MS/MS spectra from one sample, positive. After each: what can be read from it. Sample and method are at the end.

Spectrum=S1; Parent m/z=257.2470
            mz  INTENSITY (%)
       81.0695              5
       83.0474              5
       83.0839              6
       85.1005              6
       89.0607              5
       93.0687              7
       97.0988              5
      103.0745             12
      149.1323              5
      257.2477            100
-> Composition C16H33O2+; not identified further. May be an in-source fragment. It comes off at 10.3 min.

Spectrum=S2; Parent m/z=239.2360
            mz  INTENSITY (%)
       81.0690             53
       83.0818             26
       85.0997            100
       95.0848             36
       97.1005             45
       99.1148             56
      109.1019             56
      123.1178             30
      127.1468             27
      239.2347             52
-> Composition C16H31O+; not identified further. May be an in-source fragment. It comes off at 10.3 min.

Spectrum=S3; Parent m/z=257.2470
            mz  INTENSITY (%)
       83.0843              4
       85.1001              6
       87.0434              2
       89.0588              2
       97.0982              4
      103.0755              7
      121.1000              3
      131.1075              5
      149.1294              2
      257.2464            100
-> Composition C16H33O2+; not identified further. May be an in-source fragment. It comes off at 10.3 min.

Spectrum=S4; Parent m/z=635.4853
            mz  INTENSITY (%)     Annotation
      216.0618              5    C9H12O6+•
      313.2026              1
      321.2433              2
      322.2439              1
      332.2139              1
      337.2337             11  C18H34NaO4+
      338.2365              4
      614.4631              1
      632.4294              3
      635.4843            100 C36H68NaO7+ (precursor)
-> Best ion formula, uncertain: C36H68NaO7+. This scan alone may not settle the call. It comes off at 10.3 min.

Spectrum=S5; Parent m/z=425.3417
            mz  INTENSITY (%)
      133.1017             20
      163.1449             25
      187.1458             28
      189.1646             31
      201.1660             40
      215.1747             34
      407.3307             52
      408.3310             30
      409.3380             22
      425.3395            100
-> Best ion formula, uncertain: C29H45O2+. Much of the strong signal is not assigned to this ion. It comes off at 10.4 min.

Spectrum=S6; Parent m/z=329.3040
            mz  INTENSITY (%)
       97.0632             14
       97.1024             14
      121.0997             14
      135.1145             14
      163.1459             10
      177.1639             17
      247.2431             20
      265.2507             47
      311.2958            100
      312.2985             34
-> Composition C20H41O3+; not identified further. Another ion of the same compound would help confirm this. It comes off at 10.4 min.

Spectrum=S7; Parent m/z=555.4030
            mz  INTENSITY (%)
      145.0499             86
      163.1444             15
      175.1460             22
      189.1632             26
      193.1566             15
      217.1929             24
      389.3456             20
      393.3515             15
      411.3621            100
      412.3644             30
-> Neutral losses: C6H10O5 to 393.3515. It comes off at 10.4 min.

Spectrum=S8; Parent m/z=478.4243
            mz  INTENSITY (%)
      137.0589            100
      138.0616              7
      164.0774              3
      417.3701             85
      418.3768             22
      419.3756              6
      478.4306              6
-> Ranked ion formulas (unconfirmed): C30H56NO3+ 0.74. If right, neutral C30H55NO3, [M+H]+. If C30H56NO3+: fragments: 417.3701 C28H49O2+, 137.0589 C8H9O2+. It comes off at 10.4 min.

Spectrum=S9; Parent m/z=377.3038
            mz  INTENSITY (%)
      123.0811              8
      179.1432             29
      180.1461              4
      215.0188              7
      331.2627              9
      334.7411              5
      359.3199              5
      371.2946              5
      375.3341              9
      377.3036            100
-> Best ion formula, uncertain: C24H41O3+. It comes off at 10.4 min.

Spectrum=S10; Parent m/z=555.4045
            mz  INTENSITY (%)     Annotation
      145.0496             55      C6H9O4+
      175.1477             14      C13H19+
      189.1625             14      C14H21+
      193.1559             16
      217.1929             13
      371.0979             11
      389.3408             26    C26H45O2+
      393.3535             12
      411.3614            100     C29H47O+
      412.3679             28    C29H48O+•
-> Best ion formula, uncertain: C35H55O5+. It comes off at 10.5 min.

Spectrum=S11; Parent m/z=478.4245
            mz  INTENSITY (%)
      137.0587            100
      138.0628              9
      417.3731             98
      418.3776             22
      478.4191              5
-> Ranked ion formulas (unconfirmed): C30H56NO3+ 0.85. If right, neutral C30H55NO3, [M+H]+. If C30H56NO3+: assigned ions: 417.3731 C28H49O2+, 137.0587 C8H9O2+. It comes off at 10.5 min.

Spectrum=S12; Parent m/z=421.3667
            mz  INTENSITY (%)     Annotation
      123.0439             96      C7H7O2+
      124.0469              6
      137.0582             35
      163.0752              8    C10H11O2+
      177.0921             22
      178.0956              6
      191.1069              8    C12H15O2+
      403.3565            100    C27H47O2+
      404.3581             25
      419.2992              6
-> Likely formula C27H48O3 ([M+H]+, ion C27H49O3+). This scan alone may not settle the call. It comes off at 10.5 min.

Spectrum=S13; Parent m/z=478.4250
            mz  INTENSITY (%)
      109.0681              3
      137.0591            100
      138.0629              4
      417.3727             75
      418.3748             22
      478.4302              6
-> Ranked ion formulas (unconfirmed): C30H56NO3+ 0.77. If right, neutral C30H55NO3, [M+H]+. If C30H56NO3+: main product ions: 417.3727 C28H49O2+, 137.0591 C8H9O2+. It comes off at 10.5 min.

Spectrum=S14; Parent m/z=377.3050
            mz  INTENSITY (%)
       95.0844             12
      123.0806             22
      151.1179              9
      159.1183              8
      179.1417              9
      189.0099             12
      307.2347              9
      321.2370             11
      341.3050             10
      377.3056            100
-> Composition C24H41O3+; not identified further. It comes off at 10.5 min.

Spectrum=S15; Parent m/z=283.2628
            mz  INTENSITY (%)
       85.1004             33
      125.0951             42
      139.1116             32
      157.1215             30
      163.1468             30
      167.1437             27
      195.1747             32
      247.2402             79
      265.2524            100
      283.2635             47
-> Composition C18H35O2+; not identified further. This scan alone may not settle the call. It comes off at 10.5 min.

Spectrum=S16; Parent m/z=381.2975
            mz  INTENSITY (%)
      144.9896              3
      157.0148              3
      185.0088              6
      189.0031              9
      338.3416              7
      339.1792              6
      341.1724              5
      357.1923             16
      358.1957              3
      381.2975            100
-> Composition C21H42NaO4+; not identified further. Another ion of the same compound would help confirm this. It comes off at 10.5 min.

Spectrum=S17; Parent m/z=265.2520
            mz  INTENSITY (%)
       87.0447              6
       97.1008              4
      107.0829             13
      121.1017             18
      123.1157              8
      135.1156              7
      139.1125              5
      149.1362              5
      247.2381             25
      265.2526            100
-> Composition C18H33O+; not identified further. It comes off at 10.5 min.

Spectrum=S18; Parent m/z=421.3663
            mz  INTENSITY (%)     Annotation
      123.0428            100      C7H7O2+
      124.0482              5
      151.0746              6     C9H11O2+
      341.1841              5
      347.2971              5
      375.2909             34
      376.2851              9
      381.2928              4
      403.3580             43
      404.3617              9
-> Best ion formula, uncertain: C27H49O3+. This scan alone may not settle the call. It comes off at 10.5 min.

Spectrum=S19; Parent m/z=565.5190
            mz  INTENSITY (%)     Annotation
       83.0851             12       C6H11+
      148.0418             10
      247.2422             15      C18H31+
      265.2531             90
      266.2547             14
      283.2627            100    C18H35O2+
      284.2639             16
      529.4970             16    C36H65O2+
      547.5080             28    C36H67O3+
      548.5059             12
-> Composition C36H69O4+; not identified further. This scan alone may not settle the call. It comes off at 10.5 min.

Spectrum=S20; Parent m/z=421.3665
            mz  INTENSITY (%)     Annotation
      123.0435             85      C7H7O2+
      155.0080              6
      165.0938              6
      336.1697              6
      403.3566             69    C27H47O2+
      404.3564              9
      405.3632              6
      419.2351              7
      419.3592              9
      421.3642            100 C27H49O3+ (precursor)
-> Likely formula C27H48O3 ([M+H]+, ion C27H49O3+). It comes off at 10.6 min.

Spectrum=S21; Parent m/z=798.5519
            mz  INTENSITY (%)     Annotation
      184.0718              5   C5H15NO4P+
      266.2869              4
      326.3044              5   C20H40NO2+
      536.4980              8
      538.5181            100   C34H68NO3+
      539.5253             22
      622.6151              3
      640.6275              4
      796.5457              4
      798.5498             12
-> Likely the lipid PI-Cer 34:0;O3 (C40H80NO12P, [M+H]+). It comes off at 10.6 min.

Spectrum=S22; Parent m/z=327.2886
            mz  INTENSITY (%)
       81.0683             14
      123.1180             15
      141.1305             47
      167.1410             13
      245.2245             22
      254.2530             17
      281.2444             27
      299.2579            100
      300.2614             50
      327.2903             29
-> Best ion formula, uncertain: C20H39O3+. Much of the strong signal is not assigned to this ion. It comes off at 10.6 min.

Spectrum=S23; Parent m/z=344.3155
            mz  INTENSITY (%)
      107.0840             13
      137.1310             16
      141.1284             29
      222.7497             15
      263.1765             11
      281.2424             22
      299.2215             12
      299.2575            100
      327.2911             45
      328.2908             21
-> Composition C20H42NO3+; not identified further. It comes off at 10.7 min.

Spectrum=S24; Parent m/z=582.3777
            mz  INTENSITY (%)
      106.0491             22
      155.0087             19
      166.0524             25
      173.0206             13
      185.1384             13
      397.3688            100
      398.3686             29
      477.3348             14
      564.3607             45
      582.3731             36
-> Best ion formula, uncertain: C28H57NO9P+. This scan alone may not settle the call. It comes off at 10.7 min.

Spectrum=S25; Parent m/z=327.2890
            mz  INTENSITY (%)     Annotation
       97.0998             12
      123.1156              7       C9H15+
      141.1257              8
      165.1273              8     C11H17O+
      179.1783              5      C13H23+
      245.2242             10
      281.2491             20
      299.2562            100    C18H35O3+
      300.2637             11
      327.2856             13 C20H39O3+ (precursor)
-> Likely formula C20H38O3 ([M+H]+, ion C20H39O3+). It comes off at 10.7 min.
Possible structures for C20H38O3 [M+H]+ (probability): ethyl 3-oxooctadecanoate, CCCCCCCCCCCCCCCC(=O)CC(=O)OCC: 0.07 | ethyl 8-(3-octyloxiran-2-yl)octanoate, CCCCCCCCC1OC1CCCCCCCC(=O)OCC: 0.06 | ethyl 7-oxooctadecanoate, CCCCCCCCCCCC(=O)CCCCCC(=O)OCC: 0.03 | ethyl 12-oxooctadecanoate, CCCCCCC(=O)CCCCCCCCCCC(=O)OCC: 0.03 | something else: 0.81

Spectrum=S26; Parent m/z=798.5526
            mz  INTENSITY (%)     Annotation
      184.0762              6
      326.3044             13   C20H40NO2+
      327.3042              5      C24H39+
      520.5073              7   C34H66NO2+
      521.5143              5
      538.5189            100   C34H68NO3+
      539.5229             29
      540.5264             11
      597.4166              4
      798.5472              9 C40H81NO12P+ (precursor)
-> Likely the lipid PI-Cer 34:0;O3 (C40H80NO12P, [M+H]+). It comes off at 10.7 min.

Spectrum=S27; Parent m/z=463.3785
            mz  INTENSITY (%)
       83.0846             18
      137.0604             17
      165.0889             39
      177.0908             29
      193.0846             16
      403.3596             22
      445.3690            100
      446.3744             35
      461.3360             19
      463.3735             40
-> Best ion formula, uncertain: C29H51O4+. It comes off at 10.7 min.

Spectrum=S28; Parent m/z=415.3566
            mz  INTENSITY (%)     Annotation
      123.0806              5      C8H11O+
      151.0745            100     C9H11O2+
      152.0796             12
      176.0828              3
      177.0886              6
      191.1057             19    C12H15O2+
      205.1208             15    C13H17O2+
      231.1437              3
      413.3488              4
      415.3546             10 C28H47O2+ (precursor)
-> Best ion formula, uncertain: C28H47O2+. Likely class: Prenol lipids. It comes off at 10.7 min.
Possible structures for C28H46O2 [M+H]+ (probability): CC(C)=CCCC(C)CCCC(C)CCCC1(C)CCc2cc(O)c(C)c(C)c2O1: 0.28 | CC(C)=CCCC(C)CCCC(C)CCCC1(C)CCc2c(C)c(O)cc(C)c2O1: 0.13 | something else: 0.59

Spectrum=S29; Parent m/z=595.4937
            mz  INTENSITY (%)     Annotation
       81.0704             15        C6H9+
       95.0858             27       C7H11+
      109.0997             23
      119.0862             16
      125.1350             15
      213.1270             15     C15H17O+
      279.2313            100    C18H31O2+
      281.2449             23
      297.2417             34    C18H33O3+
      593.2739             25
-> Best ion formula, uncertain: C36H67O6+. It comes off at 10.7 min.

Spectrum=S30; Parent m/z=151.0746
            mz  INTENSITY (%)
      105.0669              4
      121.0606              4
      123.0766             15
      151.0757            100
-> Likely formula C9H10O2 ([M+H]+, ion C9H11O2+). It comes off at 10.7 min.

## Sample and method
Organism: Mus musculus
Mass spectrometer: maXis
Run details: health: autism spectrum disorder model
Project: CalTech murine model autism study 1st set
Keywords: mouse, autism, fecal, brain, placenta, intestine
